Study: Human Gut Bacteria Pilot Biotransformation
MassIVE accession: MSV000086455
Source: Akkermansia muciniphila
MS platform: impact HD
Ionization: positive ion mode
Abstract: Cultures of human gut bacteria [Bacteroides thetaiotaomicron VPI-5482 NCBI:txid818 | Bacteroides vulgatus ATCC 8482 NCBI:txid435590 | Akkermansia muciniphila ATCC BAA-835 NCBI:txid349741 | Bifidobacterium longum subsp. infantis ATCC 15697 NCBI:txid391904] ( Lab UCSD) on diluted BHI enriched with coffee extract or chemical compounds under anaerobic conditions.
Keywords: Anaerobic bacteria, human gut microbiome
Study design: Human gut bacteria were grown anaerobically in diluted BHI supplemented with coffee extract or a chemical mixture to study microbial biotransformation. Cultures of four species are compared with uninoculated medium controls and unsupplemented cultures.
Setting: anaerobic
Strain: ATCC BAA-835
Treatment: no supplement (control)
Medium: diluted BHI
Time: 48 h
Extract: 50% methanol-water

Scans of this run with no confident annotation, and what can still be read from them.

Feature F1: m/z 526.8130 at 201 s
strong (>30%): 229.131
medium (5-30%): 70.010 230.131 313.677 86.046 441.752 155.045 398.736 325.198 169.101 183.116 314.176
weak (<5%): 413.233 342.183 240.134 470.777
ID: No confident formula. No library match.

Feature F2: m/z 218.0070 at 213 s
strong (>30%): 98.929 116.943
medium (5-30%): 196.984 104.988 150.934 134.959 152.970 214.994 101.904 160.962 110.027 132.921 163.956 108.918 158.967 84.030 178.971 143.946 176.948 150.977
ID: Reads as inorganic or metal-containing ion.

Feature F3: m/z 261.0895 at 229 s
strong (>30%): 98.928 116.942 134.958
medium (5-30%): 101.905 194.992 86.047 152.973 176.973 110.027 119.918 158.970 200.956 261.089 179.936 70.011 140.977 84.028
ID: Reads as inorganic or metal-containing ion.

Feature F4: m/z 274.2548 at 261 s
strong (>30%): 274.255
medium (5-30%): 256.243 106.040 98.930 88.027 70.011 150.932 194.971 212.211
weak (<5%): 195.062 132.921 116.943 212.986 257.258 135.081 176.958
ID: Mass differences fit H2O to 256.243. No confident formula. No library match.

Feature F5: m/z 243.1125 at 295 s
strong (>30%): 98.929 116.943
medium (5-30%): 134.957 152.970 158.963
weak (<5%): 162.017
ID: Reads as inorganic or metal-containing ion.

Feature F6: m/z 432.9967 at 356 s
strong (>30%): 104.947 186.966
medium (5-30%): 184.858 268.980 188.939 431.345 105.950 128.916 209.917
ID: Reads as inorganic or metal-containing ion.

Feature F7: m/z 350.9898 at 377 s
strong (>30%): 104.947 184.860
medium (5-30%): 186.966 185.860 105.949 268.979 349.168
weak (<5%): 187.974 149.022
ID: Reads as inorganic or metal-containing ion.

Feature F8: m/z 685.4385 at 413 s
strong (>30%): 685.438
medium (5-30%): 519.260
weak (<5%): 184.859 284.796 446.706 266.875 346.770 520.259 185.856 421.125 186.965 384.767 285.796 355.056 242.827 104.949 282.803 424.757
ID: Composition C42H63NaO4P+; not identified further. This ion alone may not settle the call.

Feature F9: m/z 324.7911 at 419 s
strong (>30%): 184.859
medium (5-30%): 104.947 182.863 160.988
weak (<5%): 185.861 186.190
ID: Reads as inorganic or metal-containing ion.

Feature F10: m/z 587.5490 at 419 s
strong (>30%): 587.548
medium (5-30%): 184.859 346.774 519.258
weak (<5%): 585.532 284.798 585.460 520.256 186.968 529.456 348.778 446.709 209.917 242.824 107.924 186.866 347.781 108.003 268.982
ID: Reads as inorganic or metal-containing ion.

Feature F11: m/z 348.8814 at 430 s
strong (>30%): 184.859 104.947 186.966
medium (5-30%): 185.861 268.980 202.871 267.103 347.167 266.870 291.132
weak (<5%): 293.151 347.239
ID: Reads as inorganic or metal-containing ion.

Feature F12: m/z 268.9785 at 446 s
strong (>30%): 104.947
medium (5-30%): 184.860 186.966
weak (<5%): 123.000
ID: Reads as inorganic or metal-containing ion. A better scan would help confirm this.

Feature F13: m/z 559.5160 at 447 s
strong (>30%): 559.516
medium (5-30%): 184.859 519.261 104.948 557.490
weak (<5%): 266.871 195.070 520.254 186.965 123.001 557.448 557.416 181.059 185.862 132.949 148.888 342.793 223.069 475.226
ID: Reads as inorganic or metal-containing ion.

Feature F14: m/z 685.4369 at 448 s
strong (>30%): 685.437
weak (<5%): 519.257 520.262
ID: Best ion formula, uncertain: C42H63NaO4P+. This ion alone may not settle the call.

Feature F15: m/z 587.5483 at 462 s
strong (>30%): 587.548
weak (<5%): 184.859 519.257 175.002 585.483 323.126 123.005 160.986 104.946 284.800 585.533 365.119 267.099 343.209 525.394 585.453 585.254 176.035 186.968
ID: Reads as inorganic or metal-containing ion. A better scan would help confirm this.

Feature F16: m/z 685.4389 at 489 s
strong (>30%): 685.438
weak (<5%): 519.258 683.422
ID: Composition C42H63NaO4P+; not identified further. This ion alone may not settle the call.

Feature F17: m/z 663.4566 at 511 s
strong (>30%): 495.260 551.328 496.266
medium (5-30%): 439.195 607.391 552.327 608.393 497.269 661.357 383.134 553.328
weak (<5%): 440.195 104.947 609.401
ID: Composition C42H64O4P+; not identified further. A better scan would help confirm this. Some main peaks are unassigned, so the spectrum may be mixed.

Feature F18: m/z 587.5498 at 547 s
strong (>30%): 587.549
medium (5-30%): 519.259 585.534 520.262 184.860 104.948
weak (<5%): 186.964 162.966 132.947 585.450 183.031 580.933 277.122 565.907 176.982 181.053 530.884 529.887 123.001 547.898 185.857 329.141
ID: Reads as inorganic or metal-containing ion.

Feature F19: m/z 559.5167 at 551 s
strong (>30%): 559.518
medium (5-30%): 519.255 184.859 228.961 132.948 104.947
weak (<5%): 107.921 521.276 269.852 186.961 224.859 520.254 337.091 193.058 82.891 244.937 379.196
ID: Reads as inorganic or metal-containing ion.
